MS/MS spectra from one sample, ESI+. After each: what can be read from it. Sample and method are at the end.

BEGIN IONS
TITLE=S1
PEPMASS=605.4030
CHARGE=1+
136.076 700 C8H10NO+
171.149 712 C9H19N2O+
199.144 989 C10H19N2O2+
235.145 942 C13H19N2O2+
263.139 999 C14H19N2O3+
298.213 367 C15H28N3O3+
317.187 284 C18H25N2O3+
362.208 788 C19H28N3O4+
461.277 538 C24H37N4O5+
560.345 555 C29H46N5O6+
END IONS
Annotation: Tentative composition C31H53N6O6+. Estimated probability 0.76. It comes off at 4.0 min.

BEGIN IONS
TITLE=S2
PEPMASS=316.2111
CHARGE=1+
84.081 20
85.065 34
99.044 24
102.092 27
115.039 35
123.117 26
159.066 203 C7H11O4+
176.092 199 C7H14NO4+
216.123 999 C10H18NO4+
316.212 815 precursor
END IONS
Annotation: Tentatively COC(=O)CCC(=O)OCCN1C(C)(C)CC(O)CC1(C)C (C16H29NO5, [M+H]+). Estimated probability 0.66. It comes off at 1.5 min.
Structure candidates for C16H29NO5 [M+H]+, most likely first: 0.66 COC(=O)CCC(=O)OCCN1C(C)(C)CC(O)CC1(C)C | 0.06 C=C(CC(=O)OC)OOCCN1C(C)(C)CC(O)CC1(C)C | 0.03 COC(=O)CCC(=O)OCCN1C(C)(C)CCC(O)C1(C)C | 0.25 other

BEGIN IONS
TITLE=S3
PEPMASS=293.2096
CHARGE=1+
81.070 304 C6H9+
93.070 467 C7H9+
105.070 307 C8H9+
119.086 355 C9H11+
133.101 330 C10H13+
159.117 324 C12H15+
185.133 429
219.175 402 C15H23O+
221.154 326 C14H21O2+
275.201 999 C18H27O2+
END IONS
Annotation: Likely formula C18H28O3 ([M+H]+, ion C18H29O3+). Estimated probability 0.81. It comes off at 4.4 min.

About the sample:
Organism: Cucumis melo
Acquired on: Q Exactive
Material: root
Treatment: Bacillus FZB42
Dataset: bacterized plants
Keywords: Bacterized plants
Repository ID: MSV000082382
